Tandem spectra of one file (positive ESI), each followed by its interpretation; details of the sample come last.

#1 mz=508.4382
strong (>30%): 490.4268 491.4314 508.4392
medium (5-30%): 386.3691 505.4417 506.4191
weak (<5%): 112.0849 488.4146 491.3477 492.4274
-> Precursor loses H2O to 490.4268. Ranked ion formulas (unconfirmed): C31H58NO4+, score 0.91. The first would be C31H57NO4 as [M+H]+. Retention 11.1 min.

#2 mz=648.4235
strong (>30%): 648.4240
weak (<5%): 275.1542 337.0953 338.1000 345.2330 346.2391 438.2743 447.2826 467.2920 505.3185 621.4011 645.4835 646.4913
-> Ranked ion formulas (unconfirmed): C33H63NO9P+, score 0.11. Retention 11.0 min.

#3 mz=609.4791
strong (>30%): 327.2254 [C20H32NaO2+] 609.4799 [C38H66NaO4+ precursor]
medium (5-30%): 328.2275 606.4887
weak (<5%): 386.3778 607.4841 607.5107
-> Tentative composition C38H66NaO4+. Retention 12.0 min.
Chance of each structure for C38H66O4 [M+Na]+: CCCCCC=CCC=CCC=CCC=CCCCC(=O)OC(CCCCCCCCC)CCCCCCCC(=O)O (0.07) | CCCCCC=CCC=CCC=CCC=CCCCC(=O)OC(CCCCCCC)CCCCCCCCCC(=O)O (0.05) | 12-hydroxy stearic acid-C20:4, CCCCCC=CCC=CCC=CCC=CCCCC(=O)OC(CCCCCC)CCCCCCCCCCC(=O)O (0.05) | CCCCCC=CCC=CCC=CCC=CCCCC(=O)OC(CCCCCCCCCCC)CCCCCC(=O)O (0.04) | CCCCCC=CCC=CCC=CCC=CCCCC(=O)OC(CCCCCCCC)CCCCCCCCC(=O)O (0.04) | something else (0.75)

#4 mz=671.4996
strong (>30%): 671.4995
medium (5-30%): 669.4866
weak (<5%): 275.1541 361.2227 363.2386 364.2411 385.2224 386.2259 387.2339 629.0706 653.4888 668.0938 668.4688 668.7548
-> Likely inorganic or metal-containing ion. A better scan would help confirm this. Retention 10.7 min.

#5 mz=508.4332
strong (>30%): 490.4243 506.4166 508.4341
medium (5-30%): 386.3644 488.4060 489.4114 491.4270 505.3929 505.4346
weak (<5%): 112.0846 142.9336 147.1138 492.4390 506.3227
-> Precursor loses H2O to 490.4243. Retention 10.6 min.

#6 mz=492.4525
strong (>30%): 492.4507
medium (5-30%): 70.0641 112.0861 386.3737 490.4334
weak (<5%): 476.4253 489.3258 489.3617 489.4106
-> Ranked ion formulas (unconfirmed): C30H58N3O2+, score 0.57. The first would be C30H57N3O2 as [M+H]+. Assuming C30H58N3O2+: assigned ions: 112.0861 C5H10N3+, 70.0641 C4H8N+. Retention 11.8 min.

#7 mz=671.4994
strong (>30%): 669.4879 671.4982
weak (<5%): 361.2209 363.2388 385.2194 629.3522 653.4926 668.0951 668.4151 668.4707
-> Likely inorganic or metal-containing ion. A better scan would help confirm this. Retention 10.6 min.

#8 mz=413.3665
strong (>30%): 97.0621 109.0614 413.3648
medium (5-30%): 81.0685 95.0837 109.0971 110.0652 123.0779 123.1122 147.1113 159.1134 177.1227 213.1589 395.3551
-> Precursor loses H2O to 395.3551. Small ions: 147.1113 C6H15N2O2+. Retention 10.8 min.

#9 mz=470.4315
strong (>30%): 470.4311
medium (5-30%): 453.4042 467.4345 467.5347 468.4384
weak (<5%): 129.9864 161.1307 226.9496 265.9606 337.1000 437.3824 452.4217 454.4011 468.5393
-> Precursor loses NH3 to 453.4042, H2O to 452.4217. Retention 11.8 min.

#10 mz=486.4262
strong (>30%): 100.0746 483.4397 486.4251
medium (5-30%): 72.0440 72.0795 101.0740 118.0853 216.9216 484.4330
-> Small ions: 118.0853 C5H12NO2+, 72.0795 C4H10N+, 72.0440 C3H6NO+. Retention 11.8 min.

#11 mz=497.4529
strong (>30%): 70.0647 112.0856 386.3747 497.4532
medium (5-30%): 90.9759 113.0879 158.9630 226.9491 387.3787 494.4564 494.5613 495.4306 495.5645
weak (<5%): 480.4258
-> Small ions: 70.0647 C4H8N+. Ranked ion formulas (unconfirmed): C32H57N4+, score 0.14. Retention 11.8 min.

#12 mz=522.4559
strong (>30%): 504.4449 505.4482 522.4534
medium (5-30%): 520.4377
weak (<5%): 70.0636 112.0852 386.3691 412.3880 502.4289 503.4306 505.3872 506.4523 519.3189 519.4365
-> Precursor loses H2O to 504.4449. Ranked ion formulas (unconfirmed): C32H60NO4+, score 0.77. The first would be C32H59NO4 as [M+H]+. Retention 11.2 min.

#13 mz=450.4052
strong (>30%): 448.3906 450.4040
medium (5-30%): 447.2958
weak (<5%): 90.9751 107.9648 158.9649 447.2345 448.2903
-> Ranked ion formulas (unconfirmed): C32H52N+, score 0.09. Retention 11.8 min.

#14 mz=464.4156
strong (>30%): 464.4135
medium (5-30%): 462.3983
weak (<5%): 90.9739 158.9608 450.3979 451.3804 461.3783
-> Ranked ion formulas (unconfirmed): C29H54NO3+, score 0.12. Retention 11.2 min.

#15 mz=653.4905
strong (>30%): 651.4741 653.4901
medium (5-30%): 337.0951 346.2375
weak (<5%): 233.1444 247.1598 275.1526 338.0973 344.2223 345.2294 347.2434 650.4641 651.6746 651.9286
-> Ranked ion formulas (unconfirmed): C38H70O6P+, score 0.21. Retention 10.9 min.

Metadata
Organism or sample type: Homo sapiens
MS platform: impact
Study design: Untargeted LC-MS/MS metabolomics of human urine and stool samples from people with type 1 diabetes and non-diabetic controls, with normal or overweight status. The design supports comparing disease groups and body-weight groups.
Material: Urine
Method: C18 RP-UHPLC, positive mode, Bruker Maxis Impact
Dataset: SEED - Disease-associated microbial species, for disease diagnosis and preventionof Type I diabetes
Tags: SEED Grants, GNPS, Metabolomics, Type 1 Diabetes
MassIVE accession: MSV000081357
